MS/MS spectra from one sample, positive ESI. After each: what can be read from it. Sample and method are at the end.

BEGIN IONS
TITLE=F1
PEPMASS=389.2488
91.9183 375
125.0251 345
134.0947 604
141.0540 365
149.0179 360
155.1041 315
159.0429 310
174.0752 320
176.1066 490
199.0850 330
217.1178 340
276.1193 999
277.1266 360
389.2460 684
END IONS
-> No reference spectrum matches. Formula: undetermined. Observed at 489 s.

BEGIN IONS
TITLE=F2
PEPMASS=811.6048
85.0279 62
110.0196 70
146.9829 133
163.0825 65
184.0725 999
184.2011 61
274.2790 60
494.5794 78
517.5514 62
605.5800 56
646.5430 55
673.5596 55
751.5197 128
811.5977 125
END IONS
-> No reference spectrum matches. Formula: undetermined. Fragments with one fitting formula: 85.0279 C4H5O2+. Observed at 749 s.

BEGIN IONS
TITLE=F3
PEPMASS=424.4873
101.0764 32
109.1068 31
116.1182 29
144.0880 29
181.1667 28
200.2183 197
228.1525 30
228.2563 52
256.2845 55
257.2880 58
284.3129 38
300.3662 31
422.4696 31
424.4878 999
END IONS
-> Ion formula probably C29H62N+. Observed at 774 s.

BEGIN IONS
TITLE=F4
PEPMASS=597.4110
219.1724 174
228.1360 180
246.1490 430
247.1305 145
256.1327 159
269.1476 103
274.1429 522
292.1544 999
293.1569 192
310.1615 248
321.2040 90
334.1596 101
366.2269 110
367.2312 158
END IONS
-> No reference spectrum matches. Formula: undetermined. Observed at 542 s.

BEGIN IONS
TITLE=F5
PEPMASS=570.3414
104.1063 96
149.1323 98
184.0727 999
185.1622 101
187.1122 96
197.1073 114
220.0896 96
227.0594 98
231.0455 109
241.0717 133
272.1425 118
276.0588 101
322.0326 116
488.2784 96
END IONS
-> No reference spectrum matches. Formula: undetermined. Fragments with one fitting formula: 149.1323 C11H17+, 104.1063 C5H14NO+. Observed at 257 s.

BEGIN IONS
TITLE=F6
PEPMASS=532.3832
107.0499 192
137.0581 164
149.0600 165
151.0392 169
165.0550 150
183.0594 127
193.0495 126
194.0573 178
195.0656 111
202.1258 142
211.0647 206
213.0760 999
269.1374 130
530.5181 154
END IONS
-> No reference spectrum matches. Formula: undetermined. Fragments with one fitting formula: 107.0499 C7H7O+. Observed at 560 s.

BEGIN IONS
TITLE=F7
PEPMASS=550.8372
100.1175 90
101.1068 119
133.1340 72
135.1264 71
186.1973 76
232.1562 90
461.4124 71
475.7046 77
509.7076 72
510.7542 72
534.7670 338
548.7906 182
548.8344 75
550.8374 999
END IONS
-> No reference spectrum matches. Formula: undetermined. Fragments with one fitting formula: 133.1340 C6H17N2O+, 101.1068 C5H13N2+. Observed at 713 s.

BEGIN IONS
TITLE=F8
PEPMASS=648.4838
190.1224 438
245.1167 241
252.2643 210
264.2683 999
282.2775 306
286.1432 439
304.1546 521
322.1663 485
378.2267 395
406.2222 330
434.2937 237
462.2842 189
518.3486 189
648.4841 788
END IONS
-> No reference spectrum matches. Formula candidates: C38H66NO7+ 0.64. Top candidate: [M+H]+ of C38H65NO7. Assuming C38H66NO7+: fragments: 518.3486 C30H48NO6+, 462.2842 C26H40NO6+, 406.2222 C22H32NO6+, 378.2267 C21H32NO5+, 322.1663 C17H24NO5+, 304.1546 C17H22NO4+, 286.1432 C17H20NO3+, 282.2775 C18H36NO+, 264.2683 C18H34N+, 245.1167 C15H17O3+, 190.1224 C12H16NO+. Observed at 673 s.

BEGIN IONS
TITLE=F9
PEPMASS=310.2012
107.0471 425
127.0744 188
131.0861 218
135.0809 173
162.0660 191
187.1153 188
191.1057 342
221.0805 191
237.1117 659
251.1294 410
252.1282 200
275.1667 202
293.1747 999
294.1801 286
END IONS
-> The ion is C17H28NO4+. Observed at 434 s.

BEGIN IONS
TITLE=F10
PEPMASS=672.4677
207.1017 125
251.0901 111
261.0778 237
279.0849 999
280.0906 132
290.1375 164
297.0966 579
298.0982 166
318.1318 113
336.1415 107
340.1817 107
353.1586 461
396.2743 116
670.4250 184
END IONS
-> Ion formula probably C36H66NO10+. Observed at 581 s.
Peak assignments: m/z 207.1017 C12H15O3+; m/z 251.0901 C13H15O5+; m/z 261.0778 C17H11NO2+•; m/z 279.0849 C14H15O6+; m/z 290.1375 C16H20NO4+; m/z 297.0966 C14H17O7+; m/z 318.1318 C17H20NO5+; m/z 340.1817 C25H24O+•; m/z 353.1586 C18H25O7+; m/z 396.2743 C22H38NO5+

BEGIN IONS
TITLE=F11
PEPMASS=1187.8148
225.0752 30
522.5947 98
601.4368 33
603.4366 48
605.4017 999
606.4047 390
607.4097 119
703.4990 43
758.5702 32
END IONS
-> Ion formula probably C66H116NaO16+. This ion alone may not settle the call. Some main peaks are unassigned, so the spectrum may be mixed. Observed at 627 s.

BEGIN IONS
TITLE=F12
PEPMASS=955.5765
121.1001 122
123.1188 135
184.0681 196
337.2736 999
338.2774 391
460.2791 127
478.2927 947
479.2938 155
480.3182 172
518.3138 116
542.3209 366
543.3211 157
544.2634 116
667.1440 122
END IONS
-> Ion formula probably C46H89N2O14P2+. A better scan would help confirm this. Observed at 388 s.
Peak assignments: m/z 121.1001 C9H13+; m/z 337.2736 C21H37O3+; m/z 480.3182 C23H46NO9+

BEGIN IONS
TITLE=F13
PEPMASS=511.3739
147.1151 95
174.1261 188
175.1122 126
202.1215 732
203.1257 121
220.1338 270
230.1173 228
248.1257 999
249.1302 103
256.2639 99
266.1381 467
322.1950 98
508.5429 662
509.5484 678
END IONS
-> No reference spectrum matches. Formula: undetermined. Observed at 539 s.

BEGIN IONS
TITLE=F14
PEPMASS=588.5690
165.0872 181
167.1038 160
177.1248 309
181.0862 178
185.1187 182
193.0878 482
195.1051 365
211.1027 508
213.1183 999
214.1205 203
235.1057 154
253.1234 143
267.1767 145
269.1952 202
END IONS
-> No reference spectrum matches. Formula: undetermined. Observed at 617 s.

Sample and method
Species named by the depositors: Pseudomonas aeruginosa group
Mass spectrometer: maXis
Material: sputum culture in artificial CF medium
Setting: pH 5.5
Title: WinCF pH Experiments
MassIVE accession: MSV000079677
